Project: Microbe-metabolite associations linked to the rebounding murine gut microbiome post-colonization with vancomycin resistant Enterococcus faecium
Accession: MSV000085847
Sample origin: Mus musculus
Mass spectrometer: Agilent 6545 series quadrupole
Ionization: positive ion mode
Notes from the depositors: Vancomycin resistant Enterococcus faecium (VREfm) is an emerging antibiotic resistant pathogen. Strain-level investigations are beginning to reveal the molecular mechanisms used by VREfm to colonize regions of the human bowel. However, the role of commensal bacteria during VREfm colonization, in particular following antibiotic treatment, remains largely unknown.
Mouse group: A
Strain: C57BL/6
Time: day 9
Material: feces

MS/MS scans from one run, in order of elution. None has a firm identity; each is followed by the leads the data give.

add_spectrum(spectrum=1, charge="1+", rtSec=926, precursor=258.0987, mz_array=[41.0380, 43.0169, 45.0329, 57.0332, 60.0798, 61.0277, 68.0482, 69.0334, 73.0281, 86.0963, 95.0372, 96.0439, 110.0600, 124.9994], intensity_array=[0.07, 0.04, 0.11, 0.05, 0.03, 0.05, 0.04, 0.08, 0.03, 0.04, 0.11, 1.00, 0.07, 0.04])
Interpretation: Losses from the precursor: C6H10O5 to 96.0439. Low-mass fragments fit 110.0600 C6H8NO+, 96.0439 C5H6NO+, 69.0334 C4H5O+, 45.0329 C2H5O+.

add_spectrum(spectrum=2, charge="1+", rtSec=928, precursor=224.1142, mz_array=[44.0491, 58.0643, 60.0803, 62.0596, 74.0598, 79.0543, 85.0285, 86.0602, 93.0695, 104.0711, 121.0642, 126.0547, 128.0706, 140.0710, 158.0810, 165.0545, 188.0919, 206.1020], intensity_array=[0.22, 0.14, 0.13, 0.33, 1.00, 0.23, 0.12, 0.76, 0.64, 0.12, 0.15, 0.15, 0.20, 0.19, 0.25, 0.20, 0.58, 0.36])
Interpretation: C8H18NO6+; most likely C8H17NO6 as [M+H]+. No structure assigned.
Peaks: 44.0491 = C2H6N+ (C6H12O6 lost); 58.0643 = C3H8N+ (C5H10O6 lost); 60.0803 = C3H10N+ (C5H8O6 lost); 62.0596 = C2H8NO+ (C6H10O5 lost); 74.0598 = C3H8NO+ (C5H10O5 lost); 79.0543 = C6H7+ (C2H11NO6 lost); 85.0285 = C4H5O2+ (C4H13NO4 lost); 86.0602 = C4H8NO+ (C4H10O5 lost); 93.0695 = C7H9+ (CH9NO6 lost); 104.0711 = C4H10NO2+ (C4H8O4 lost); 126.0547 = C6H8NO2+ (C2H10O4 lost); 128.0706 = C6H10NO2+ (C2H8O4 lost); 140.0710 = C7H10NO2+ (CH8O4 lost); 158.0810 = C7H12NO3+ (CH6O3 lost); 188.0919 = C8H14NO4+ (2 H2O lost); 206.1020 = C8H16NO5+ (H2O lost)

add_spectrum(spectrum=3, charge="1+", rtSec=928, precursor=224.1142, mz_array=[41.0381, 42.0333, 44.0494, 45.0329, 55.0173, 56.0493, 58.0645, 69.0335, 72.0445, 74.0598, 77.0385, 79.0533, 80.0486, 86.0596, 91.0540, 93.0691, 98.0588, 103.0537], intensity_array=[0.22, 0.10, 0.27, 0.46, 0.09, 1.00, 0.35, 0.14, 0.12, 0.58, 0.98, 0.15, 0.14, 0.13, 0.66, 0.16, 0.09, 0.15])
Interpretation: Ion formula probably C8H18NO6+. This scan alone may not settle the call.
Peaks: 41.0381 = C3H5+ (C5H13NO6 lost); 42.0333 = C2H4N+ (C6H14O6 lost); 44.0494 = C2H6N+ (C6H12O6 lost); 45.0329 = C2H5O+ (C6H13NO5 lost); 55.0173 = C3H3O+ (C5H15NO5 lost); 56.0493 = C3H6N+ (C5H12O6 lost); 58.0645 = C3H8N+ (C5H10O6 lost); 69.0335 = C4H5O+ (C4H13NO5 lost); 72.0445 = C3H6NO+ (C5H12O5 lost); 74.0598 = C3H8NO+ (C5H10O5 lost); 77.0385 = C6H5+ (C2H13NO6 lost); 79.0533 = C6H7+ (C2H11NO6 lost); 80.0486 = C5H6N+ (C3H12O6 lost); 86.0596 = C4H8NO+ (C4H10O5 lost); 91.0540 = C7H7+ (CH11NO6 lost); 93.0691 = C7H9+ (CH9NO6 lost); 98.0588 = C5H8NO+ (C3H10O5 lost)

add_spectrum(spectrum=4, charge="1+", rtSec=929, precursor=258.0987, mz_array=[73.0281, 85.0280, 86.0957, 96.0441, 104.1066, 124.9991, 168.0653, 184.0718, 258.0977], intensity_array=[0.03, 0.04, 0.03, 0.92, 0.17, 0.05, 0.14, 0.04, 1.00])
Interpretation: Ion formula probably C11H16NO6+. Another ion of the same compound would help confirm this.
Peaks: 85.0280 = C4H5O2+ (C7H11NO4 lost); 96.0441 = C5H6NO+ (C6H10O5 lost); 168.0653 = C8H10NO3+ (C3H6O3 lost); 258.0977 = precursor

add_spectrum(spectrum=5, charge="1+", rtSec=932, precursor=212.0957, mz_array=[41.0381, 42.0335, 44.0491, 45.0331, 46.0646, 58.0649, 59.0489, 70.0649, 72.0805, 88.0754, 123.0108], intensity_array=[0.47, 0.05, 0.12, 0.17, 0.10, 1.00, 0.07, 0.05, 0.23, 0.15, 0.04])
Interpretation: [M]+ of C7H18NO4S, probably C[N+](C)(CCO)CCCS(=O)(=O)[O-].
Chance of each structure for C7H17NO4S [M]+: C[N+](C)(CCO)CCCS(=O)(=O)[O-] 81%; other 19%
Peaks: 41.0381 = C3H5+ (C4H13NO4S lost); 42.0335 = C2H4N+ (C5H14O4S lost); 44.0491 = C2H6N+ (C5H12O4S lost); 45.0331 = C2H5O+ (C5H13NO3S lost); 46.0646 = C2H8N+ (C5H10O4S lost); 58.0649 = C3H8N+ dimethyliminium; 59.0489 = C3H7O+ (C4H11NO3S lost); 70.0649 = C4H8N+ (C3H10O4S lost); 72.0805 = C4H10N+ (C3H8O4S lost); 88.0754 = C4H10NO+ (C3H8O3S lost); 123.0108 = C3H7O3S+ (C4H11NO lost)

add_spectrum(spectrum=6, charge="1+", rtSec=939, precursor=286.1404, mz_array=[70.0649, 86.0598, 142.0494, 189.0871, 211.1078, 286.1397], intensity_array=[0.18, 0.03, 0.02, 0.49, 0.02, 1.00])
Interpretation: Likely O=C(O)CNC(=O)C1CC(O)CN1C(=O)C1CCCN1 or a close isomer (C12H19N3O5, [M+H]+). Class: Carboxylic acids and derivatives.
Chance of each structure for C12H19N3O5 [M+H]+: O=C(O)CNC(=O)C1CC(O)CN1C(=O)C1CCCN1 71%; other 29%
Peaks: 70.0649 = C4H8N+; 86.0598 = C4H8NO+; 189.0871 = C7H13N2O4+ (C5H7NO lost); 211.1078 = C10H15N2O3+ (C2H5NO2 lost); 286.1397 = precursor

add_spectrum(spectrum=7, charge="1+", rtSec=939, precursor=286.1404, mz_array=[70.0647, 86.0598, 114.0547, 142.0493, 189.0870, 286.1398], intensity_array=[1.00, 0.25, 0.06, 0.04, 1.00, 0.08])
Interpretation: Likely O=C(O)CNC(=O)C1CC(O)CN1C(=O)C1CCCN1 or a close isomer (C12H19N3O5, [M+H]+).
Chance of each structure for C12H19N3O5 [M+H]+: O=C(O)CNC(=O)C1CC(O)CN1C(=O)C1CCCN1 71%; other 29%
Peaks: 70.0647 = C4H8N+; 86.0598 = C4H8NO+; 114.0547 = C5H8NO2+ (C7H12N2O3 lost); 189.0870 = C7H13N2O4+ (C5H7NO lost); 286.1398 = precursor

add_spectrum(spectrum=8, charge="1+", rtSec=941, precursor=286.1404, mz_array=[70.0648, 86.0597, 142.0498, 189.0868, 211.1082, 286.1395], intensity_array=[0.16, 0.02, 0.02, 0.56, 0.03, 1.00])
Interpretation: Likely O=C(O)CNC(=O)C1CC(O)CN1C(=O)C1CCCN1 or a close isomer (C12H19N3O5, [M+H]+). Class: Carboxylic acids and derivatives.
Chance of each structure for C12H19N3O5 [M+H]+: O=C(O)CNC(=O)C1CC(O)CN1C(=O)C1CCCN1 70%; other 30%
Peaks: 70.0648 = C4H8N+; 189.0868 = C7H13N2O4+ (C5H7NO lost); 211.1082 = C10H15N2O3+ (C2H5NO2 lost); 286.1395 = precursor

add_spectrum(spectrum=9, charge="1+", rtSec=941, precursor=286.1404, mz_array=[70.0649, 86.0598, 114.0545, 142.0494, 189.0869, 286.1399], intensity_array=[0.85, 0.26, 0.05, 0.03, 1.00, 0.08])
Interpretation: Likely O=C(O)CNC(=O)C1CC(O)CN1C(=O)C1CCCN1 or a close isomer (C12H19N3O5, [M+H]+).
Chance of each structure for C12H19N3O5 [M+H]+: O=C(O)CNC(=O)C1CC(O)CN1C(=O)C1CCCN1 71%; other 29%
Peaks: 70.0649 = C4H8N+; 86.0598 = C4H8NO+; 114.0545 = C5H8NO2+ (C7H12N2O3 lost); 189.0869 = C7H13N2O4+ (C5H7NO lost); 286.1399 = precursor

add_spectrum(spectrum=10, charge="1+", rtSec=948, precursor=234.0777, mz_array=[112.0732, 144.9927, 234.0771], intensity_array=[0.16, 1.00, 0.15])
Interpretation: C7H17NNaO4S+; most likely C7H17NO4S as [M+Na]+. No structure assigned.
Chance of each structure for C7H17NO4S [M+Na]+: C[N+](C)(CCO)CCCS(=O)(=O)[O-] 50%; other 50%
Peaks: 112.0732 = C4H11NNaO+ (C3H6O3S lost); 144.9927 = C3H6NaO3S+ (C4H11NO lost); 234.0771 = precursor

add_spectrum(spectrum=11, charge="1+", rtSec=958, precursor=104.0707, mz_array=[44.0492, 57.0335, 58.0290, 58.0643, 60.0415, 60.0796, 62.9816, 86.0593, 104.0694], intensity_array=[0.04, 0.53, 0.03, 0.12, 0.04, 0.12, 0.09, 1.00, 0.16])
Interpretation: Tentatively 3-aminoisobutanoic acid, CC(CN)C(=O)O or a related isomer (C4H9NO2, [M+H]+).
Chance of each structure for C4H9NO2 [M+H]+: 3-aminoisobutanoic acid, CC(CN)C(=O)O 39%; other 61%
Peaks: 57.0335 = C3H5O+ (CH5NO lost); 58.0643 = C3H8N+ (CH2O2 lost); 86.0593 = C4H8NO+ (H2O lost); 104.0694 = precursor

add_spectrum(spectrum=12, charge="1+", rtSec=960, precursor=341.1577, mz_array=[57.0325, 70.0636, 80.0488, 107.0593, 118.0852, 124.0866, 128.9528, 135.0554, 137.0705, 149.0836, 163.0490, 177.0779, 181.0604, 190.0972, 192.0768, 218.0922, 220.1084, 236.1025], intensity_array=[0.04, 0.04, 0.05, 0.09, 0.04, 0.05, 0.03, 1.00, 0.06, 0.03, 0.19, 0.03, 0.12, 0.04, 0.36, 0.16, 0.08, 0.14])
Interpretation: Low-mass fragments fit 137.0705 C7H9N2O+. Tentative formulas, best first: C13H21N6O5+ (67% of fragment height).

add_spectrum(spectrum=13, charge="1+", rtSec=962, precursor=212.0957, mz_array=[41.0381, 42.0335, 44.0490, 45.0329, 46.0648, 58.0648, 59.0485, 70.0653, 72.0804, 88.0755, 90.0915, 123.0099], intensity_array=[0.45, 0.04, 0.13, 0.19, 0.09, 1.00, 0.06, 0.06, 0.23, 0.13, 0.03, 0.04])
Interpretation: [M]+ of C7H18NO4S, probably C[N+](C)(CCO)CCCS(=O)(=O)[O-].
Chance of each structure for C7H17NO4S [M]+: C[N+](C)(CCO)CCCS(=O)(=O)[O-] 81%; other 19%
Peaks: 41.0381 = C3H5+ (C4H13NO4S lost); 42.0335 = C2H4N+ (C5H14O4S lost); 44.0490 = C2H6N+ (C5H12O4S lost); 45.0329 = C2H5O+ (C5H13NO3S lost); 46.0648 = C2H8N+ (C5H10O4S lost); 58.0648 = C3H8N+ dimethyliminium; 59.0485 = C3H7O+ (C4H11NO3S lost); 70.0653 = C4H8N+ (C3H10O4S lost); 72.0804 = C4H10N+ (C3H8O4S lost); 88.0755 = C4H10NO+ (C3H8O3S lost); 123.0099 = C3H7O3S+ (C4H11NO lost)

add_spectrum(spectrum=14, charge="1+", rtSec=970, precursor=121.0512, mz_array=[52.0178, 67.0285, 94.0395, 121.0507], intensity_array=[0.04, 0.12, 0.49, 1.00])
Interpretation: [M+H]+ of C5H4N4, probably Purine, c1ncc2nc[nH]c2n1.
Chance of each structure for C5H4N4 [M+H]+: Purine, c1ncc2nc[nH]c2n1 86%; other 14%
Peaks: 52.0178 = C3H2N+ (C2H3N3 lost); 67.0285 = C3H3N2+ (C2H2N2 lost); 94.0395 = C4H4N3+ (HCN lost); 121.0507 = precursor

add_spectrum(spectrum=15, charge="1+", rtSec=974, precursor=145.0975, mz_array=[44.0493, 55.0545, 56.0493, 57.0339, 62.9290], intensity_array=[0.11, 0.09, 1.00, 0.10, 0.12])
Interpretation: C6H13N2O2+; most likely C6H12N2O2 as [M+H]+. No structure assigned.
Peaks: 44.0493 = C2H6N+ (C4H7NO2 lost); 55.0545 = C4H7+ (C2H6N2O2 lost); 56.0493 = C3H6N+ (C3H7NO2 lost); 57.0339 = C3H5O+ (C3H8N2O lost)

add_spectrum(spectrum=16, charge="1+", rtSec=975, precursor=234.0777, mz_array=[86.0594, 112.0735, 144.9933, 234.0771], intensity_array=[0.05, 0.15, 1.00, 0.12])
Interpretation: C7H17NNaO4S+; most likely C7H17NO4S as [M+Na]+. No structure assigned.
Chance of each structure for C7H17NO4S [M+Na]+: C[N+](C)(CCO)CCCS(=O)(=O)[O-] 49%; other 51%
Peaks: 86.0594 = C4H8NO+ (C3H9NaO3S lost); 112.0735 = C4H11NNaO+ (C3H6O3S lost); 144.9933 = C3H6NaO3S+ (C4H11NO lost); 234.0771 = precursor

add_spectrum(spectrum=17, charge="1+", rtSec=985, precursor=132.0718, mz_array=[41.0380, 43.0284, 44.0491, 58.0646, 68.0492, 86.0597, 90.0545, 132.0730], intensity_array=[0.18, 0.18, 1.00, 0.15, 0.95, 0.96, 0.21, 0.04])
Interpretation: Low-mass fragments fit 58.0646 C3H8N+.

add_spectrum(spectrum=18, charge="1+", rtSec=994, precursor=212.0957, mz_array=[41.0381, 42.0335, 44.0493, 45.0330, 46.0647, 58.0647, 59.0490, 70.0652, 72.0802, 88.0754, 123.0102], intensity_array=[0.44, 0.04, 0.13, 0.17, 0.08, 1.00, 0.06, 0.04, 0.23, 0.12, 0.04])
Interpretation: [M]+ of C7H18NO4S, probably C[N+](C)(CCO)CCCS(=O)(=O)[O-]. Class: Organic sulfonic acids and derivatives.
Chance of each structure for C7H17NO4S [M]+: C[N+](C)(CCO)CCCS(=O)(=O)[O-] 81%; other 19%
Peaks: 41.0381 = C3H5+ (C4H13NO4S lost); 44.0493 = C2H6N+ (C5H12O4S lost); 45.0330 = C2H5O+ (C5H13NO3S lost); 46.0647 = C2H8N+ (C5H10O4S lost); 58.0647 = C3H8N+ dimethyliminium; 59.0490 = C3H7O+ (C4H11NO3S lost); 70.0652 = C4H8N+ (C3H10O4S lost); 72.0802 = C4H10N+ (C3H8O4S lost); 88.0754 = C4H10NO+ (C3H8O3S lost)

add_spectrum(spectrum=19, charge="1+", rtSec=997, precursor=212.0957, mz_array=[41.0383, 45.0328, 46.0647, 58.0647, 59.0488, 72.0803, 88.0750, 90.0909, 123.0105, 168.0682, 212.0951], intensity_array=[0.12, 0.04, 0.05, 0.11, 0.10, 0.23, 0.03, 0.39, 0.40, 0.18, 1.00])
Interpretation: Composition C7H18NO4S+; not identified further.
Chance of each structure for C7H17NO4S [M+H]+: C[N+](C)(CCO)CCCS(=O)(=O)[O-] 30%; other 70%
Peaks: 41.0383 = C3H5+ (C4H13NO4S lost); 45.0328 = C2H5O+ (C5H13NO3S lost); 46.0647 = C2H8N+ (C5H10O4S lost); 58.0647 = C3H8N+ (C4H10O4S lost); 59.0488 = C3H7O+ (C4H11NO3S lost); 72.0803 = C4H10N+ (C3H8O4S lost); 88.0750 = C4H10NO+ (C3H8O3S lost); 90.0909 = C4H12NO+ (C3H6O3S lost); 123.0105 = C3H7O3S+ (C4H11NO lost); 168.0682 = C5H14NO3S+ (C2H4O lost); 212.0951 = precursor

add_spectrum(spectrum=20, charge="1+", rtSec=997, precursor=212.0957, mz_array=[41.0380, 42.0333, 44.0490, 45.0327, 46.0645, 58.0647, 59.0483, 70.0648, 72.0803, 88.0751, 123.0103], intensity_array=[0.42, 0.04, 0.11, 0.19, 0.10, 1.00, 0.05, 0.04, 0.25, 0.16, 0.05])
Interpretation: [M]+ of C7H18NO4S, probably C[N+](C)(CCO)CCCS(=O)(=O)[O-].
Chance of each structure for C7H17NO4S [M]+: C[N+](C)(CCO)CCCS(=O)(=O)[O-] 81%; other 19%
Peaks: 41.0380 = C3H5+ (C4H13NO4S lost); 44.0490 = C2H6N+ (C5H12O4S lost); 45.0327 = C2H5O+ (C5H13NO3S lost); 46.0645 = C2H8N+ (C5H10O4S lost); 58.0647 = C3H8N+ dimethyliminium; 59.0483 = C3H7O+ (C4H11NO3S lost); 72.0803 = C4H10N+ (C3H8O4S lost); 88.0751 = C4H10NO+ (C3H8O3S lost); 123.0103 = C3H7O3S+ (C4H11NO lost)

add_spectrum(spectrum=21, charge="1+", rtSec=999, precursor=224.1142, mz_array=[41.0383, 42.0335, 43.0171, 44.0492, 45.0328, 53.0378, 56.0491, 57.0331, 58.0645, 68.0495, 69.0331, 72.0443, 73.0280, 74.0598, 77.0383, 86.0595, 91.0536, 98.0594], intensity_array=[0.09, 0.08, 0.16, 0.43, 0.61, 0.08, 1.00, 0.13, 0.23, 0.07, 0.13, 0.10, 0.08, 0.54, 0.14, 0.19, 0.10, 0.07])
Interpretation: Ion formula probably C8H18NO6+. This scan alone may not settle the call.
Peaks: 41.0383 = C3H5+ (C5H13NO6 lost); 42.0335 = C2H4N+ (C6H14O6 lost); 43.0171 = C2H3O+ (C6H15NO5 lost); 44.0492 = C2H6N+ (C6H12O6 lost); 45.0328 = C2H5O+ (C6H13NO5 lost); 53.0378 = C4H5+ (C4H13NO6 lost); 56.0491 = C3H6N+ (C5H12O6 lost); 57.0331 = C3H5O+ (C5H13NO5 lost); 58.0645 = C3H8N+ (C5H10O6 lost); 68.0495 = C4H6N+ (C4H12O6 lost); 69.0331 = C4H5O+ (C4H13NO5 lost); 72.0443 = C3H6NO+ (C5H12O5 lost); 73.0280 = C3H5O2+ (C5H13NO4 lost); 74.0598 = C3H8NO+ (C5H10O5 lost); 77.0383 = C6H5+ (C2H13NO6 lost); 86.0595 = C4H8NO+ (C4H10O5 lost); 91.0536 = C7H7+ (CH11NO6 lost); 98.0594 = C5H8NO+ (C3H10O5 lost)

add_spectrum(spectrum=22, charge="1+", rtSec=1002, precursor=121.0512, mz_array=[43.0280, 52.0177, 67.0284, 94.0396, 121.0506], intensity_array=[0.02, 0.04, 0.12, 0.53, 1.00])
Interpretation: [M+H]+ of C5H4N4, probably Purine, c1ncc2nc[nH]c2n1.
Chance of each structure for C5H4N4 [M+H]+: Purine, c1ncc2nc[nH]c2n1 86%; other 14%
Peaks: 52.0177 = C3H2N+ (C2H3N3 lost); 67.0284 = C3H3N2+ (C2H2N2 lost); 94.0396 = C4H4N3+ (HCN lost); 121.0506 = precursor

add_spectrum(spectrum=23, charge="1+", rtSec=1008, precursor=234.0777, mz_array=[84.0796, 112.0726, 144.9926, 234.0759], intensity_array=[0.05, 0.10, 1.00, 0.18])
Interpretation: C7H17NNaO4S+; most likely C7H17NO4S as [M+Na]+. No structure assigned.
Chance of each structure for C7H17NO4S [M+Na]+: C[N+](C)(CCO)CCCS(=O)(=O)[O-] 50%; other 50%
Peaks: 84.0796 = C5H10N+ (C2H7NaO4S lost); 112.0726 = C4H11NNaO+ (C3H6O3S lost); 144.9926 = C3H6NaO3S+ (C4H11NO lost); 234.0759 = precursor

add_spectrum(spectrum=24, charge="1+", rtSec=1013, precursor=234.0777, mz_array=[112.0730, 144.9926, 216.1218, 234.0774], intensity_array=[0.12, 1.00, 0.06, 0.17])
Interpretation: C7H17NNaO4S+; most likely C7H17NO4S as [M+Na]+. No structure assigned.
Chance of each structure for C7H17NO4S [M+Na]+: C[N+](C)(CCO)CCCS(=O)(=O)[O-] 50%; other 50%
Peaks: 112.0730 = C4H11NNaO+ (C3H6O3S lost); 144.9926 = C3H6NaO3S+ (C4H11NO lost); 234.0774 = precursor

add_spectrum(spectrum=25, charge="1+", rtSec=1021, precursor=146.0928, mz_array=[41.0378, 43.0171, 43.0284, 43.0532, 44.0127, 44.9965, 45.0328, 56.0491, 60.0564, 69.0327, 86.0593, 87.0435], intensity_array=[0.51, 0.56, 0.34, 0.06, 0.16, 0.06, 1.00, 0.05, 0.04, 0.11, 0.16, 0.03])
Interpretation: [M+H]+ of C5H11N3O2, probably 4-guanidinobutanoic acid, NC(N)=NCCCC(=O)O. Class: Carboxylic acids and derivatives.
Chance of each structure for C5H11N3O2 [M+H]+: 4-guanidinobutanoic acid, NC(N)=NCCCC(=O)O 82%; 4-(hydrazinylmethylideneamino)butanoic acid, NN=CNCCCC(=O)O 13%; other 5%
Peaks: 41.0378 = C3H5+ (C2H7N3O2 lost); 43.0171 = C2H3O+ (C3H9N3O lost); 43.0532 = C3H7+ (C2H5N3O2 lost); 44.0127 = CH2NO+ (C4H10N2O lost); 44.9965 = CHO2+ (C4H11N3 lost); 45.0328 = C2H5O+ (C3H7N3O lost); 56.0491 = C3H6N+ (C2H6N2O2 lost); 69.0327 = C4H5O+ (CH7N3O lost); 86.0593 = C4H8NO+ (CH4N2O lost)
